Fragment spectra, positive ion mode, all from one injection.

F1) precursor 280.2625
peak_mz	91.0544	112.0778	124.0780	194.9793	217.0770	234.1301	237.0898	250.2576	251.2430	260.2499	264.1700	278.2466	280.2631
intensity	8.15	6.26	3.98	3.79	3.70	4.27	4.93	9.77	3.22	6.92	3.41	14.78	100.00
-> The ion is C18H34NO+. A better scan would help confirm this. Retention 4.9 min.

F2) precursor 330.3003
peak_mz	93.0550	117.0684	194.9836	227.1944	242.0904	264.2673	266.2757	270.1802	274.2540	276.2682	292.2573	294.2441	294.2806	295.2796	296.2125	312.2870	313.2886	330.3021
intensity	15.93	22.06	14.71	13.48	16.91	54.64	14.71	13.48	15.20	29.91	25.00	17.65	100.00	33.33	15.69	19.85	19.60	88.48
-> The ion is C19H40NO3+. Retention 5.1 min.

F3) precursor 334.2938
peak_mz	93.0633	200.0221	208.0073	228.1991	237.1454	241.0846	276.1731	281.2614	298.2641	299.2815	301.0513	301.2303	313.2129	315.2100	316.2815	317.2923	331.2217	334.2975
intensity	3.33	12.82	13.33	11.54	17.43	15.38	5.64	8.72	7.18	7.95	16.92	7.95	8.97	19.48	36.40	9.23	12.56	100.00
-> Best ion formula, uncertain: C18H40NO4+. A better scan would help confirm this. Retention 4.9 min.

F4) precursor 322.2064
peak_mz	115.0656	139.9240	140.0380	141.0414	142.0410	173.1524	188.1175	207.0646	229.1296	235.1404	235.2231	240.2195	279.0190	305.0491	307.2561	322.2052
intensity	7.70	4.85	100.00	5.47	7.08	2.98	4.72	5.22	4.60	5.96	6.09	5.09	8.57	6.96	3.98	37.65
label	-	-	C3H10NO3S+	-	-	-	-	-	-	-	-	-	-	-	-	C15H32NO4S+ precursor
-> Ion C15H32NO4S+, likely [M+H]+ of C15H31NO4S; structure open. A better scan would help confirm this. Retention 4.9 min.
Possible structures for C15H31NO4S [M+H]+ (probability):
  2-[dodecanoyl(methyl)amino]ethanesulfonic acid, CCCCCCCCCCCC(=O)N(C)CCS(=O)(=O)O, p=0.30
  3-(dodecanoylamino)propane-1-sulfonic acid, CCCCCCCCCCCC(=O)NCCCS(=O)(=O)O, p=0.14
  none of these, p=0.56

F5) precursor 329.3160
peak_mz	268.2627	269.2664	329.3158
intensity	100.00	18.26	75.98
label	C17H34NO+ (C2H7NO lost)	-	C19H41N2O2+ precursor
-> [M+H]+ of C19H40N2O2; probably N,N-dimethyl-3-(tetradecanoylamino)propan-1-amine oxide, CCCCCCCCCCCCCC(=O)NCCC[N+](C)(C)[O-] or a near isomer. Retention 5.3 min.
Possible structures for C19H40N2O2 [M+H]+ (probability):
  N,N-dimethyl-3-(tetradecanoylamino)propan-1-amine oxide, CCCCCCCCCCCCCC(=O)NCCC[N+](C)(C)[O-], p=0.74
  none of these, p=0.26

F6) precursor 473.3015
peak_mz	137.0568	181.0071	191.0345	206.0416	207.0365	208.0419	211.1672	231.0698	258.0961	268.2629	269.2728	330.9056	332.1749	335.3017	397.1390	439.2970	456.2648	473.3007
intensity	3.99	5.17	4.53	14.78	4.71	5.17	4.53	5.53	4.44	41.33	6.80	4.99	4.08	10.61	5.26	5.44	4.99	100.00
label	-	-	-	-	-	-	C11H24NaO2+	C10H15O4S+	-	C17H34NO+	-	-	-	C19H40N2NaO+	-	-	-	C22H46N2NaO5S+ precursor
-> Tentatively CCCCCCCCCCCCCC(=O)NCCC[N+](C)(C)CC(O)CS(=O)(=O)[O-] or a related isomer (C22H46N2O5S, [M+Na]+). This ion alone may not settle the call. Retention 5.2 min.

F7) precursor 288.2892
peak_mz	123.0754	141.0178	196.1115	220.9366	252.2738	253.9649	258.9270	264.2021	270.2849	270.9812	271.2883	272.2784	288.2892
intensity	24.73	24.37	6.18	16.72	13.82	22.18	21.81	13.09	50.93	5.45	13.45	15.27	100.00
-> Best ion formula, uncertain: C17H38NO2+. Much of the strong signal is not assigned to this ion. Retention 5.4 min.

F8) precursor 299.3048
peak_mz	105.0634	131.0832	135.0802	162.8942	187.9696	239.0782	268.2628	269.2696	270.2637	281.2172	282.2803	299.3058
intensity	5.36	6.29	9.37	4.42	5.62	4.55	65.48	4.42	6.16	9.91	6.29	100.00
label	-	-	-	-	-	-	C17H34NO+ (CH5N lost)	-	-	-	C18H36NO+ (NH3 lost)	C18H39N2O+ precursor
-> Ion C18H39N2O+, likely [M+H]+ of C18H38N2O; structure open. Retention 5.3 min.
Possible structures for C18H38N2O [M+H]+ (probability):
  N-[3-(methylamino)propyl]tetradecanamide, CCCCCCCCCCCCCC(=O)NCCCNC, p=0.20
  none of these, p=0.80

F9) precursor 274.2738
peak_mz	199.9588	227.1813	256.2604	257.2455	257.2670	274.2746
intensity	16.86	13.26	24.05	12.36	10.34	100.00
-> The ion is C16H36NO2+. Retention 5.1 min.

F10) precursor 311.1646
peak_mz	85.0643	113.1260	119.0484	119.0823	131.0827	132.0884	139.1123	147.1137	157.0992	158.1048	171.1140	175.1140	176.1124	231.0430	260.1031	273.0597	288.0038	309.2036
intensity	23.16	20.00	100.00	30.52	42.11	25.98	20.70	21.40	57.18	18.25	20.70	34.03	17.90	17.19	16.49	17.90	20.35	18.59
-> Best ion formula, uncertain: C20H23O3+. Much of the strong signal is not assigned to this ion. Retention 5.0 min.

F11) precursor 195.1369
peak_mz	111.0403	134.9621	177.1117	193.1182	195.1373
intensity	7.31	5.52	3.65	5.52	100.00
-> Best ion formula, uncertain: C12H19O2+. Retention 5.1 min.

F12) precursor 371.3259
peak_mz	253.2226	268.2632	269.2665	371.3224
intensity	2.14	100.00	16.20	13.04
label	-	C17H34NO+	-	C21H43N2O3+ precursor
-> Best ion formula, uncertain: C21H43N2O3+. Retention 5.3 min.

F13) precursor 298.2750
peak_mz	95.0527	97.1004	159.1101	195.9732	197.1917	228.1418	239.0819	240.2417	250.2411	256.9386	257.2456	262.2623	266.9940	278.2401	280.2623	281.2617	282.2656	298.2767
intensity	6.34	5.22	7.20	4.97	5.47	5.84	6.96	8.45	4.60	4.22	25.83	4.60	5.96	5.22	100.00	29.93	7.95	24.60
label	-	C7H13+	-	-	-	-	-	-	-	-	C16H33O2+ (C2H3N lost)	-	-	-	C18H34NO+ (H2O lost)	-	-	C18H36NO2+ precursor
-> Ion C18H36NO2+, likely [M+H]+ of C18H35NO2; structure open. Retention 4.9 min.
Possible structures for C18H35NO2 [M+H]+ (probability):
  Cassine, CC(=O)CCCCCCCCCCC1CCC(O)C(C)N1, p=0.13
  4-amino-5-oxooctadecanal, CCCCCCCCCCCCCC(=O)C(N)CCC=O, p=0.04
  none of these, p=0.83

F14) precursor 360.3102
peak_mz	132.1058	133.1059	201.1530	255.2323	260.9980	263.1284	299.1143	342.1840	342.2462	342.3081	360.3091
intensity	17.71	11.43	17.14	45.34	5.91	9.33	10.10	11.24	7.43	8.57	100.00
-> Best ion formula, uncertain: C20H42NO4+. Retention 5.4 min.

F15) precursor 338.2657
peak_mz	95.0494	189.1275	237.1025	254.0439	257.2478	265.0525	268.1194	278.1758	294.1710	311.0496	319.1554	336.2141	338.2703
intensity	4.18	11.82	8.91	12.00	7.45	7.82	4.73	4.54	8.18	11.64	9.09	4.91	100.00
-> Best ion formula, uncertain: C20H36NO3+. A better scan would help confirm this. Retention 4.9 min.

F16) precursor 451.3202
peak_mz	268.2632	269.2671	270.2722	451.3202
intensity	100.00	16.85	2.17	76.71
label	C17H34NO+	-	-	C22H47N2O5S+ precursor
-> Tentatively CCCCCCCCCCCCCC(=O)NCCC[N+](C)(C)CC(O)CS(=O)(=O)[O-] or a related isomer (C22H46N2O5S, [M+H]+). Retention 5.2 min.
Possible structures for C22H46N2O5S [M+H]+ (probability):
  CCCCCCCCCCCCCC(=O)NCCC[N+](C)(C)CC(O)CS(=O)(=O)[O-], p=0.68
  none of these, p=0.32

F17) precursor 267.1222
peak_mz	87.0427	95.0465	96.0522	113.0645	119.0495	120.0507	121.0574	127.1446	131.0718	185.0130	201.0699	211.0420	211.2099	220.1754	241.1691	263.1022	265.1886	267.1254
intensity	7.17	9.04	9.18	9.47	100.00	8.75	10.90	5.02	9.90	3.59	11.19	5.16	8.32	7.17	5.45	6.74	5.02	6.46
label	C4H7O2+	-	-	-	C8H7O+	-	-	-	-	-	-	-	-	-	-	-	-	C14H19O5+ precursor
-> The ion is C14H19O5+. A better scan would help confirm this. Retention 5.3 min.

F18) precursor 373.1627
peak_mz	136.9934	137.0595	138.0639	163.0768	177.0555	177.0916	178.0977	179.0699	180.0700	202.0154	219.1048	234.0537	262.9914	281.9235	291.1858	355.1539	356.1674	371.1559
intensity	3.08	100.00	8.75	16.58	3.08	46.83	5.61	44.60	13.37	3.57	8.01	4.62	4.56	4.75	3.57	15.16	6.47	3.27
label	-	C8H9O2+	-	-	-	C11H13O2+	-	C10H11O3+	-	-	-	-	-	-	-	C21H23O5+ (H2O lost)	-	-
-> [M+H]+ of C21H24O6; probably Tetrahydrocurcumin, COc1cc(CCC(=O)CC(=O)CCc2ccc(O)c(OC)c2)ccc1O or a near isomer. Retention 4.9 min.
Possible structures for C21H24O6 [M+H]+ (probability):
  Tetrahydrocurcumin, COc1cc(CCC(=O)CC(=O)CCc2ccc(O)c(OC)c2)ccc1O, p=0.45
  COc1ccc(CCC(=O)CC(=O)CCc2ccc(O)c(OC)c2)cc1O, p=0.11
  5-hydroxy-1,7-bis(3-hydroxy-4-methoxyphenyl)hept-4-en-3-one, COc1ccc(CCC(=O)C=C(O)CCc2ccc(OC)c(O)c2)cc1O, p=0.08
  1,7-bis(4-hydroxy-2-methoxyphenyl)heptane-3,5-dione, COc1cc(O)ccc1CCC(=O)CC(=O)CCc1ccc(O)cc1OC, p=0.06
  none of these, p=0.30

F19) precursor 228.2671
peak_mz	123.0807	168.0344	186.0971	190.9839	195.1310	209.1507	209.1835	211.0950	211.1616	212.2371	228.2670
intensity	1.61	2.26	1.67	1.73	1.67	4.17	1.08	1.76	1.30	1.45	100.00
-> Best ion formula, uncertain: C15H34N+. A better scan would help confirm this. Retention 5.0 min.

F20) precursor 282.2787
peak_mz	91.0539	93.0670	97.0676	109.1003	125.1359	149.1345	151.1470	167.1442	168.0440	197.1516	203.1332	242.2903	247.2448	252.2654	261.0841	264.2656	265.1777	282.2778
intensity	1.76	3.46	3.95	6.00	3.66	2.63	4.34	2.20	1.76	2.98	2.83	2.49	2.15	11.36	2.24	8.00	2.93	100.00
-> The ion is C18H36NO+. Retention 5.5 min.

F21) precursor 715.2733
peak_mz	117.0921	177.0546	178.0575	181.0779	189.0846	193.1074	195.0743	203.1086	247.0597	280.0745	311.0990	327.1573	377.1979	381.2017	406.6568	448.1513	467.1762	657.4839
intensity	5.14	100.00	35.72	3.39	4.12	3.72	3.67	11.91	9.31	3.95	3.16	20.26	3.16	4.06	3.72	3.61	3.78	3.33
label	C6H13O2+	C10H9O3+	-	-	-	-	-	-	C13H11O5+	-	-	C20H23O4+	-	-	-	-	-	-
-> Tentatively COc1cc(C=CC(=O)OCC(Cc2ccc(O)c(OC)c2)C(COC(=O)C=Cc2ccc(O)c(OC)c2)Cc2ccc(O)c(OC)c2)ccc1O (C40H42O12, [M+H]+). Class: Dibenzylbutane lignans. Retention 5.3 min.
Possible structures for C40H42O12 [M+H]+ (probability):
  COc1cc(C=CC(=O)OCC(Cc2ccc(O)c(OC)c2)C(COC(=O)C=Cc2ccc(O)c(OC)c2)Cc2ccc(O)c(OC)c2)ccc1O, p=0.67
  COc1ccc(C=CC(=O)OCC(Cc2ccc(O)c(OC)c2)C(COC(=O)C=Cc2ccc(O)c(OC)c2)Cc2ccc(O)c(OC)c2)cc1O, p=0.04
  none of these, p=0.29

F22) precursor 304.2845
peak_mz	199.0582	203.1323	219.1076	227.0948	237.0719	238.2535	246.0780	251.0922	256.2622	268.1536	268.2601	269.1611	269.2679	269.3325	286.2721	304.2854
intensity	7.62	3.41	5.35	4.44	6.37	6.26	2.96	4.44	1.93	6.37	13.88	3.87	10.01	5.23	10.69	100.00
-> Best ion formula, uncertain: C17H38NO3+. Retention 5.0 min.

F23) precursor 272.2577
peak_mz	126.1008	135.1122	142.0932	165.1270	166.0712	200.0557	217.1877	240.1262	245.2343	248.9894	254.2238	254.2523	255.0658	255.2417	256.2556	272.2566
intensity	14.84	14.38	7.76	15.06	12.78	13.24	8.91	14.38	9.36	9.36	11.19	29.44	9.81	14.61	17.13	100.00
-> Best ion formula, uncertain: C16H34NO2+. Much of the strong signal is not assigned to this ion. Retention 4.9 min.

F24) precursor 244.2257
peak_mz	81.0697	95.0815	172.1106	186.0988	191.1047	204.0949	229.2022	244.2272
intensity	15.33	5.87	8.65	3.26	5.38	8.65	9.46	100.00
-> Best ion formula, uncertain: C14H30NO2+. Retention 5.4 min.

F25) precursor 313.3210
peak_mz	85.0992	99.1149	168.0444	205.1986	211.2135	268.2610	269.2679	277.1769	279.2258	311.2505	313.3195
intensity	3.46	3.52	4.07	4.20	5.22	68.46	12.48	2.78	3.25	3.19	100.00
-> The ion is C19H41N2O+. A better scan would help confirm this. Retention 5.3 min.

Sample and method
Organism or sample type: Homo sapiens
Mass spectrometer: maXis
Preparation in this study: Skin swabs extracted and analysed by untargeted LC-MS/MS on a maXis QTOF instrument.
Clinical group: psoriasis
Material: skin swab
Study: Skin psoriasis molecular cartography study - full data - Subject 1-22
Tags: Skin, Psoriasis
Repository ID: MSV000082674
